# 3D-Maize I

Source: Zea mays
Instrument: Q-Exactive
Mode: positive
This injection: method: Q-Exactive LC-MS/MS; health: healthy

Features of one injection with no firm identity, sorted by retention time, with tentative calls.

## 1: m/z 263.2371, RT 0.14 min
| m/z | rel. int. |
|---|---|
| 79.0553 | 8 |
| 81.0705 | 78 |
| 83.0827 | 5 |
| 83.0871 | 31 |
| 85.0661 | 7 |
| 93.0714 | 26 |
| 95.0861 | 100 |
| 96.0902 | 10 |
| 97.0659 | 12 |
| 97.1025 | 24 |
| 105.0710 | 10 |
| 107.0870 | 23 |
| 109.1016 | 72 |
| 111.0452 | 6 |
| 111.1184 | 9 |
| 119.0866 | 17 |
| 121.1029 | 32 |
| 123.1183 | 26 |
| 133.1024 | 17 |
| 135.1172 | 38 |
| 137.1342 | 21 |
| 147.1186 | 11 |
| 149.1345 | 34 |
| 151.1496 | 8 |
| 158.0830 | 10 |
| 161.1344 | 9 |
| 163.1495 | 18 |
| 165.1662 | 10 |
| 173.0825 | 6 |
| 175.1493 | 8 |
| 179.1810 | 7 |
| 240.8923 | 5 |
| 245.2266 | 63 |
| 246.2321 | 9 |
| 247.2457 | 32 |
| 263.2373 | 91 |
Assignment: Neutral losses: H2O to 245.2266. Candidate ion formulas, none certain: C18H31O+ (41% of fragment height). If C18H31O+: fragments: 245.2266 C18H29+, 175.1493 C13H19+, 135.1172 C10H15+, 133.1024 C10H13+, 119.0866 C9H11+, 109.1016 C8H13+, 105.0710 C8H9+, 97.0659 C6H9O+, 95.0861 C7H11+, 81.0705 C6H9+, 79.0553 C6H7+. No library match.

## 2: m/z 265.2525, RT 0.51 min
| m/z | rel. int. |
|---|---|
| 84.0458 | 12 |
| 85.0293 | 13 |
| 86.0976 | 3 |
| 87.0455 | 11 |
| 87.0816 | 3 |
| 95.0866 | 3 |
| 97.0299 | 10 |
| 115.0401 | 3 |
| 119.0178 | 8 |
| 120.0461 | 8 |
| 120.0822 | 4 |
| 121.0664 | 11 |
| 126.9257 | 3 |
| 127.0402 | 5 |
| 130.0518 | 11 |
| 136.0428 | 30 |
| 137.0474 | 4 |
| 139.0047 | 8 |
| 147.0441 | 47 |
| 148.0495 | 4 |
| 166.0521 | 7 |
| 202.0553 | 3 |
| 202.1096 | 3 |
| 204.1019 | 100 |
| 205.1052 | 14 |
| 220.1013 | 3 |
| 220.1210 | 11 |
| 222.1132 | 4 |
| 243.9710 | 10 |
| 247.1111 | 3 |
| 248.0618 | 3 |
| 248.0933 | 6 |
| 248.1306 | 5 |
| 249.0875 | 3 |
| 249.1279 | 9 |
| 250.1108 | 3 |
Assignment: Ion formula C18H33O+; adduct and structure open. Another ion of the same compound would help confirm this. Much of the strong signal is not assigned to this ion.

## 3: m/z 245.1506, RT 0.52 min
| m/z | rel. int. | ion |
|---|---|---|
| 83.0505 | 4 |  |
| 84.0450 | 33 | C4H6NO+ |
| 84.0821 | 6 |  |
| 85.0290 | 14 | C4H5O2+ |
| 85.0662 | 5 |  |
| 86.0978 | 4 |  |
| 93.0345 | 3 |  |
| 95.0497 | 17 | C6H7O+ |
| 100.0772 | 5 |  |
| 111.0455 | 6 |  |
| 112.1125 | 16 | C7H14N+ |
| 113.0600 | 75 | C6H9O2+ |
| 114.0563 | 4 |  |
| 114.0648 | 4 |  |
| 115.0870 | 43 | C5H11N2O+ |
| 116.0709 | 100 | C5H10NO2+ |
| 117.0746 | 7 |  |
| 118.0865 | 70 | C5H12NO2+ |
| 119.0508 | 5 |  |
| 121.0301 | 8 |  |
| 127.0407 | 4 |  |
| 129.1390 | 11 | C7H17N2+ |
| 130.0500 | 20 | C5H8NO3+ |
| 133.0972 | 47 | C5H13N2O2+ |
| 139.0040 | 3 |  |
| 154.0882 | 4 |  |
| 155.1201 | 5 |  |
| 156.1039 | 6 |  |
| 184.0970 | 27 | C9H14NO3+ |
| 200.0930 | 3 |  |
| 200.1313 | 4 |  |
| 203.0959 | 3 |  |
| 210.1038 | 2 |  |
| 228.0899 | 4 |  |
| 230.1024 | 19 |  |
| 245.1541 | 10 |  |
Assignment: Ion formula probably C11H21N2O4+. The call may need more than this one scan. Confidence 0.60.

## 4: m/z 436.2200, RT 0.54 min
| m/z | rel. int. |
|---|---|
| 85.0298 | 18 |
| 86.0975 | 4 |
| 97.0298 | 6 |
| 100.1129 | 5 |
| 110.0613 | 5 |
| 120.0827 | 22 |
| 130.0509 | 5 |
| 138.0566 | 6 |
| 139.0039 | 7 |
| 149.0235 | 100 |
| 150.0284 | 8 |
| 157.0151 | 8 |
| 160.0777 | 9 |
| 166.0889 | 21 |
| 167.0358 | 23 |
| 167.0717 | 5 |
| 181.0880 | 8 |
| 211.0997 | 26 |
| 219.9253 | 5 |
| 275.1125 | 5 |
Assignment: Fragments with one fitting formula: 130.0509 C5H8NO3+, 100.1129 C6H14N+. No formula scored well. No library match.

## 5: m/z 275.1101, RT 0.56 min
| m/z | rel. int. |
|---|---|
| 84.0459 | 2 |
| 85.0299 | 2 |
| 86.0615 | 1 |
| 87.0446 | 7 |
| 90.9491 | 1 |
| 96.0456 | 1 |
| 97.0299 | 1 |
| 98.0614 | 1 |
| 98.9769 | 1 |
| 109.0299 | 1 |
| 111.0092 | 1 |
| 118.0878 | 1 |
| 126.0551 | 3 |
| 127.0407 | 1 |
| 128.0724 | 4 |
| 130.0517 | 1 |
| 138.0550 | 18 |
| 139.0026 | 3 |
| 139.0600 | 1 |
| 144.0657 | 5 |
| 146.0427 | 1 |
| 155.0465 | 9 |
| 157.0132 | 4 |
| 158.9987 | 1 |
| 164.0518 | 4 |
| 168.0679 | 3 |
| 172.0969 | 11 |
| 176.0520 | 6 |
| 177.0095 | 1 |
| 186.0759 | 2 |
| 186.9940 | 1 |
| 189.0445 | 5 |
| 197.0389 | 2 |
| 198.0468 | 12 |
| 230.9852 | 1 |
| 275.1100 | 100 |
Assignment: Fragments with one fitting formula: 144.0657 C6H10NO3+, 87.0446 C4H7O2+. No formula scored well. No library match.

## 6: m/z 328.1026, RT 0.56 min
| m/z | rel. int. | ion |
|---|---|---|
| 85.0290 | 19 | C4H5O2+ |
| 97.0289 | 12 | C5H5O2+ |
| 103.0757 | 3 |  |
| 109.0288 | 2 |  |
| 110.0604 | 9 | C6H8NO+ |
| 120.0811 | 9 | C8H10N+ |
| 127.0392 | 8 | C6H7O3+ |
| 132.0810 | 7 | C9H10N+ |
| 144.0656 | 4 |  |
| 145.0497 | 4 |  |
| 148.0394 | 19 | C8H6NO2+ |
| 149.0234 | 44 | C8H5O3+ |
| 150.0266 | 5 |  |
| 150.0548 | 5 | C8H8NO2+ |
| 166.0499 | 100 | C8H8NO3+ |
| 166.0862 | 9 | C9H12NO2+ |
| 167.0535 | 11 |  |
| 168.0287 | 2 |  |
| 168.0657 | 13 | C8H10NO3+ |
| 178.0860 | 3 |  |
| 190.0497 | 3 |  |
| 208.0605 | 3 |  |
| 244.0968 | 2 |  |
| 246.1123 | 2 |  |
| 264.1228 | 11 |  |
| 265.1252 | 2 |  |
| 292.1179 | 14 |  |
| 293.1212 | 3 |  |
| 310.1282 | 21 |  |
| 311.1313 | 4 |  |
Assignment: C14H18NO8+; most likely C14H17NO8 as [M+H]+. No structure assigned. Confidence 0.76.
Structure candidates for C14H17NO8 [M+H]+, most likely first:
  HBOA + O-Hex, O=C1Nc2ccccc2OC1OC1OC(CO)C(O)C(O)C1O: 14%
  O=C1Oc2ccccc2NC1OC1OC(CO)C(O)C(O)C1O: 6%
  O=C(O)c1ccc(C(=O)NC2OC(CO)C(O)C(O)C2O)cc1: 4%
  none of these: 76%

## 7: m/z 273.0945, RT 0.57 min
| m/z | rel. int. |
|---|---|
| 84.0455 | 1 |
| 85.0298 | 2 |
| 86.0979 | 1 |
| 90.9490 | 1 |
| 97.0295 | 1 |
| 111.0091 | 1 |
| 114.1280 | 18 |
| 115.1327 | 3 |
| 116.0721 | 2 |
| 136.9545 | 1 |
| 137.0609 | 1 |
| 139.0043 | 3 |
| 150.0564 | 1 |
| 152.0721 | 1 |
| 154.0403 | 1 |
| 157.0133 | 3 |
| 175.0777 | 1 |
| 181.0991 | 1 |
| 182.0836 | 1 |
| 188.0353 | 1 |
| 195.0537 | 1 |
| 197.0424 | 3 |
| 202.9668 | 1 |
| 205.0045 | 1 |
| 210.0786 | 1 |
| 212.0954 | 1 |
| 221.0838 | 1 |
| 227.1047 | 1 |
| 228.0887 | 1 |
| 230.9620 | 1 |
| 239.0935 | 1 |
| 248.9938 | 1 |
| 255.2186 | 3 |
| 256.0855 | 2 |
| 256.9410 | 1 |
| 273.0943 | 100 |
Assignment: Fragments with one fitting formula: 137.0609 C8H9O2+. No formula scored well. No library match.

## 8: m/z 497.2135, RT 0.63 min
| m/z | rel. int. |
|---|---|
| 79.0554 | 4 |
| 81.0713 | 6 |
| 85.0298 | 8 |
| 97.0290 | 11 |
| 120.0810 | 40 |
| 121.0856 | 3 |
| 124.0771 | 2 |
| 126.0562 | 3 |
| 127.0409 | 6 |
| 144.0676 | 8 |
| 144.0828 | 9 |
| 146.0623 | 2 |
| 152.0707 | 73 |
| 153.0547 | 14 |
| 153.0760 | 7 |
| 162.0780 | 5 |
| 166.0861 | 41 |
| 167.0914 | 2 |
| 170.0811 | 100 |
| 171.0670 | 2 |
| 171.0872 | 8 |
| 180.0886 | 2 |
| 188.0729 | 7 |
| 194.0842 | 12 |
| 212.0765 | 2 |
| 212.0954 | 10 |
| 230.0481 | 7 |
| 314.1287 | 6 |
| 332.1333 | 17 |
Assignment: Fragments with one fitting formula: 120.0810 C8H10N+, 97.0290 C5H5O2+. No formula scored well. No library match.

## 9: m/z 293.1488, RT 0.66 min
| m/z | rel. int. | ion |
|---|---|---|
| 84.0814 | 100 | C5H10N+ |
| 85.0855 | 6 |  |
| 86.0970 | 45 | C5H12N+ |
| 107.0507 | 3 |  |
| 120.0810 | 9 | C8H10N+ |
| 128.0708 | 13 | C6H10NO2+ |
| 136.0771 | 3 |  |
| 162.0937 | 4 |  |
| 166.0884 | 4 |  |
| 186.9942 | 3 |  |
| 190.0895 | 4 |  |
| 204.1049 | 4 |  |
| 234.0797 | 3 |  |
| 248.9917 | 5 |  |
| 249.1644 | 3 |  |
| 293.1495 | 32 | C15H21N2O4+ (precursor) |
Assignment: C15H21N2O4+; most likely C15H20N2O4 as [M+H]+. No structure assigned. Likely class: Carboxylic acids and derivatives. Confidence 0.75.

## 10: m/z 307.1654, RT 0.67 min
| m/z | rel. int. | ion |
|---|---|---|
| 76.0230 | 1 |  |
| 84.0457 | 1 |  |
| 84.0813 | 3 | C5H10N+ |
| 85.0292 | 2 | C4H5O2+ |
| 97.0299 | 1 |  |
| 127.0407 | 1 |  |
| 128.1087 | 1 |  |
| 130.0520 | 1 |  |
| 162.0235 | 1 |  |
| 179.0507 | 1 |  |
| 216.1053 | 1 |  |
| 221.1293 | 1 |  |
| 261.1596 | 27 | C15H21N2O2+ |
| 262.1628 | 5 |  |
| 307.1649 | 100 | C16H23N2O4+ (precursor) |
Assignment: C16H23N2O4+; most likely C16H22N2O4 as [M+H]+. No structure assigned. This scan alone may not settle the call. Confidence 0.75.

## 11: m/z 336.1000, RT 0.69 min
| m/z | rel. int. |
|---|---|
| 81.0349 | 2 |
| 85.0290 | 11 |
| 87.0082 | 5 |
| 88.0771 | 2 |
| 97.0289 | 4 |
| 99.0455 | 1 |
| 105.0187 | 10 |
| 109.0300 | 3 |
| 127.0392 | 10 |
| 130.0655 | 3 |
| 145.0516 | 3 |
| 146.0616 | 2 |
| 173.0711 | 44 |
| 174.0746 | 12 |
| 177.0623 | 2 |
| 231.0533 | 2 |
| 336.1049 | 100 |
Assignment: Fragments with one fitting formula: 130.0655 C9H8N+, 105.0187 C3H5O4+, 97.0289 C5H5O2+, 87.0082 C3H3O3+, 85.0290 C4H5O2+. No formula scored well. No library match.

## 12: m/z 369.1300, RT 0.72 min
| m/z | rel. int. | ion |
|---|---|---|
| 85.0290 | 12 | C4H5O2+ |
| 97.0289 | 4 | C5H5O2+ |
| 116.0709 | 6 | C5H10NO2+ |
| 127.0406 | 3 |  |
| 128.0512 | 4 |  |
| 132.0462 | 11 |  |
| 145.0284 | 9 | C9H5O2+ |
| 145.0516 | 4 |  |
| 145.0760 | 13 | C9H9N2+ |
| 146.0601 | 59 | C9H8NO+ |
| 147.0572 | 86 |  |
| 148.0590 | 8 |  |
| 159.1037 | 4 |  |
| 162.0550 | 21 | C9H8NO2+ |
| 163.0603 | 2 |  |
| 174.0550 | 22 | C10H8NO2+ |
| 175.0608 | 3 |  |
| 177.0545 | 26 | C10H9O3+ |
| 178.0603 | 3 |  |
| 189.0659 | 100 | C10H9N2O2+ |
| 190.0524 | 8 |  |
| 190.0718 | 13 |  |
| 206.0451 | 8 | C10H8NO4+ |
| 207.0497 | 3 |  |
| 207.0774 | 13 | C10H11N2O3+ |
| 208.0636 | 9 |  |
Assignment: C16H21N2O8+; most likely C16H20N2O8 as [M+H]+. No structure assigned. Confidence 0.71.

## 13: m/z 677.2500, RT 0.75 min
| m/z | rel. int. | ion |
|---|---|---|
| 81.0350 | 19 |  |
| 84.9000 | 3 |  |
| 85.0290 | 64 | C4H5O2+ |
| 87.0092 | 26 |  |
| 91.0963 | 3 |  |
| 91.9528 | 3 |  |
| 96.9975 | 3 |  |
| 97.0291 | 23 | C5H5O2+ |
| 99.0454 | 5 |  |
| 101.0612 | 13 |  |
| 105.0186 | 86 | C3H5O4+ |
| 109.0301 | 22 |  |
| 116.0721 | 3 |  |
| 127.0391 | 100 | C6H7O3+ |
| 128.0435 | 6 |  |
| 145.0496 | 25 | C6H9O4+ |
| 159.0304 | 4 |  |
| 164.0363 | 4 |  |
| 170.0729 | 3 |  |
| 181.0884 | 15 |  |
| 199.0985 | 5 |  |
| 218.1559 | 3 |  |
| 231.0499 | 39 | C9H11O7+ |
| 232.0582 | 3 |  |
| 285.1011 | 15 |  |
| 286.0528 | 3 |  |
| 303.1071 | 52 | C13H19O8+ |
| 304.1144 | 7 |  |
| 309.0884 | 5 |  |
| 321.1203 | 4 | C13H21O9+ |
| 334.2896 | 3 |  |
| 359.0994 | 3 |  |
| 361.1137 | 7 | C15H21O10+ |
| 366.0790 | 33 | C13H18O12+• |
| 415.1399 | 3 |  |
| 447.3525 | 5 |  |
Assignment: C26H45O20+; most likely C26H44O20 as [M+H]+. No structure assigned. Confidence 0.70.

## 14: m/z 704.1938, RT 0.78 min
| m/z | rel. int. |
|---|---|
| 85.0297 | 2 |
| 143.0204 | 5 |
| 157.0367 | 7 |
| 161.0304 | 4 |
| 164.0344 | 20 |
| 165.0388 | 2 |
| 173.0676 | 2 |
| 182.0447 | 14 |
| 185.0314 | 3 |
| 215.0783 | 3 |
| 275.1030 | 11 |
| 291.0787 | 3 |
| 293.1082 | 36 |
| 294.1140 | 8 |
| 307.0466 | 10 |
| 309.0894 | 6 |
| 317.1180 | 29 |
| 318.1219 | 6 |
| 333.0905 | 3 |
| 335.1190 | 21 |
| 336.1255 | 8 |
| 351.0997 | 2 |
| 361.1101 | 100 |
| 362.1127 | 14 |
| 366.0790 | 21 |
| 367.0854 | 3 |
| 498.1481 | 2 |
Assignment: Candidate ion formulas, none certain: C31H34N3O16+ (94% of fragment height). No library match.

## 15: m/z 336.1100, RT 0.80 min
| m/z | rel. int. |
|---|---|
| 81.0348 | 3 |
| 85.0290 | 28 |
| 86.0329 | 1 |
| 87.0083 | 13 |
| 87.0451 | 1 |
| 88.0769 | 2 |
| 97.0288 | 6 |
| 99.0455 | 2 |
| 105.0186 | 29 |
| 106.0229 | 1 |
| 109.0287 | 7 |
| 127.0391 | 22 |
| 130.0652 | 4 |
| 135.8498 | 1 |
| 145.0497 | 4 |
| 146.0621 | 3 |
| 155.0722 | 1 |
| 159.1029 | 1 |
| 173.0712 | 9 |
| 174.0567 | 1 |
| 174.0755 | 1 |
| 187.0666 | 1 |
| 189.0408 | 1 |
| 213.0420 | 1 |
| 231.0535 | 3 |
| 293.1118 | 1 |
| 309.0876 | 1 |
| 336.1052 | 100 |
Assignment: Fragments with one fitting formula: 130.0652 C9H8N+, 109.0287 C6H5O2+, 105.0186 C3H5O4+, 97.0288 C5H5O2+, 87.0083 C3H3O3+, 85.0290 C4H5O2+. No formula scored well. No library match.

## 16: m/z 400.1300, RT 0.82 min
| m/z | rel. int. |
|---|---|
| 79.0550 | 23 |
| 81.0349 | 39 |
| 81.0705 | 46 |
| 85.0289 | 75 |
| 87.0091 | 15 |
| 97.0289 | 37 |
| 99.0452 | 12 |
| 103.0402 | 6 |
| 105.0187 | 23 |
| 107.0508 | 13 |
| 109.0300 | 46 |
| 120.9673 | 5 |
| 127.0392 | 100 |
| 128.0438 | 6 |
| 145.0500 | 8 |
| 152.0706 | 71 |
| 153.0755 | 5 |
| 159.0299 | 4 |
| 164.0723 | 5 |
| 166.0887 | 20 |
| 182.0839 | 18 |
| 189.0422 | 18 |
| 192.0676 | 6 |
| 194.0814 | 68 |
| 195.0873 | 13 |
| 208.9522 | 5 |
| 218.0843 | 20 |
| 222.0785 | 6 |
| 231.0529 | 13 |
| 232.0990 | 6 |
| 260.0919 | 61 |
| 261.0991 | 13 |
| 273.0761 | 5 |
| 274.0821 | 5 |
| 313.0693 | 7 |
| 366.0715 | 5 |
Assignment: Fragments with one fitting formula: 105.0187 C3H5O4+, 97.0289 C5H5O2+, 85.0289 C4H5O2+, 81.0705 C6H9+, 79.0550 C6H7+. No formula scored well. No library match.
